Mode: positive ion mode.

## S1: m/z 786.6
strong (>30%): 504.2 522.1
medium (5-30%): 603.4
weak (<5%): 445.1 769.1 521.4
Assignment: Tentative composition C44H85NO8P+. This scan alone may not settle the call. RT 1511 s.

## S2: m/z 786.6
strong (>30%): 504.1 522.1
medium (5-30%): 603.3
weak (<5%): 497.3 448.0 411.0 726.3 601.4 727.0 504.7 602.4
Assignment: Tentative composition C44H85NO8P+. RT 1479 s.

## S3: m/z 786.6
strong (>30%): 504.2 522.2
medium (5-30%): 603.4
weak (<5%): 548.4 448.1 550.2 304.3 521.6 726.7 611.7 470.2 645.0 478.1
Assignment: Tentative composition C44H85NO8P+. This scan alone may not settle the call. RT 1483 s.

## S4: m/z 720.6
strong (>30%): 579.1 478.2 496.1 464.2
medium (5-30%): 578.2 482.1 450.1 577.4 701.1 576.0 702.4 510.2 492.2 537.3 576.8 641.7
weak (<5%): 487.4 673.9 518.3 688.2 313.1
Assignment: Tentative composition C39H79NO8P+. RT 1362 s.

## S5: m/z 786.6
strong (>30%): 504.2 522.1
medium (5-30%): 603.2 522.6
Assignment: Tentative composition C44H85NO8P+. This scan alone may not settle the call. RT 1500 s.

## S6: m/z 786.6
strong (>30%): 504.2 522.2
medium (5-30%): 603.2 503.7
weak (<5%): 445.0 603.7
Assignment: Tentative composition C44H85NO8P+. RT 1488 s.

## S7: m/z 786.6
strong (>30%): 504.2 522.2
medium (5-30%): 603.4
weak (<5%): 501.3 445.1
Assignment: Tentative composition C44H85NO8P+. RT 1490 s.

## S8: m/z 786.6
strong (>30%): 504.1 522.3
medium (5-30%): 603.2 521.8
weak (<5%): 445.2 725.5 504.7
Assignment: Tentative composition C44H85NO8P+. RT 1493 s.

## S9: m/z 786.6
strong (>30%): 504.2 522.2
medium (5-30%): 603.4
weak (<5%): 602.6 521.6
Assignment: Tentative composition C44H85NO8P+. RT 1521 s.

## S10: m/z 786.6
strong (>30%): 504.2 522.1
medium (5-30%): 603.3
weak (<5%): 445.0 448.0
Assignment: Tentative composition C44H85NO8P+. RT 1492 s.

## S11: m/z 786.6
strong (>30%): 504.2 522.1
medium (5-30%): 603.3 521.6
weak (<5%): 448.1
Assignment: Tentative composition C44H85NO8P+. This scan alone may not settle the call. RT 1502 s.

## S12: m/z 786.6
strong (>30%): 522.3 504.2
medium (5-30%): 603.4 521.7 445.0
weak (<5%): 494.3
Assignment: Tentative composition C44H85NO8P+. RT 1520 s.

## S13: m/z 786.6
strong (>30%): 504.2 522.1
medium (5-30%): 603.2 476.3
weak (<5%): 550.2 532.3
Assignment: Tentative composition C44H85NO8P+. RT 1527 s.

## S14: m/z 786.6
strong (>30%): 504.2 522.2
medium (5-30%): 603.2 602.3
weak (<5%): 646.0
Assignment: Tentative composition C44H85NO8P+. This scan alone may not settle the call. RT 1486 s.

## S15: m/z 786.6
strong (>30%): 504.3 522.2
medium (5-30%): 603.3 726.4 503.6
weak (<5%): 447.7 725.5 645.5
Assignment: Tentative composition C44H85NO8P+. This scan alone may not settle the call. RT 1484 s.

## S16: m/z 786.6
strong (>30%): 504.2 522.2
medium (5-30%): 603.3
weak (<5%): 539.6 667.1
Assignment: Tentative composition C44H85NO8P+. RT 1530 s.

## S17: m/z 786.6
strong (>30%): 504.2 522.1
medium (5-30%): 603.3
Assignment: Tentative composition C44H85NO8P+. RT 1512 s.

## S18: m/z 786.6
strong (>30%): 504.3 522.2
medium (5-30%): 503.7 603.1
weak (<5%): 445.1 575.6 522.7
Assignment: Tentative composition C44H85NO8P+. This scan alone may not settle the call. RT 1516 s.

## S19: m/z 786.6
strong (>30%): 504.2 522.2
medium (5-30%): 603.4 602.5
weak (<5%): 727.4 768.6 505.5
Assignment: Tentative composition C44H85NO8P+. This scan alone may not settle the call. RT 1491 s.

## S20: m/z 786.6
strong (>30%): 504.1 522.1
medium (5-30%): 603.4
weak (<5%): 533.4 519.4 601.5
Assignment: Tentative composition C44H85NO8P+. RT 1487 s.

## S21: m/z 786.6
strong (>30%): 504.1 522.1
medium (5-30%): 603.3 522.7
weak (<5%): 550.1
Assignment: Tentative composition C44H85NO8P+. This scan alone may not settle the call. RT 1522 s.

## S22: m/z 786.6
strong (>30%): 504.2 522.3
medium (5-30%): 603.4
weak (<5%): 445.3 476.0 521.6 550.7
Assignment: Tentative composition C44H85NO8P+. RT 1526 s.

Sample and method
Source: Homo sapiens
Preparation in this study: Lipid extraction from cultured fibroblasts; lipidomics by LC-MS.
Sample: material: fibroblast cells; treatment: mock infection
Title: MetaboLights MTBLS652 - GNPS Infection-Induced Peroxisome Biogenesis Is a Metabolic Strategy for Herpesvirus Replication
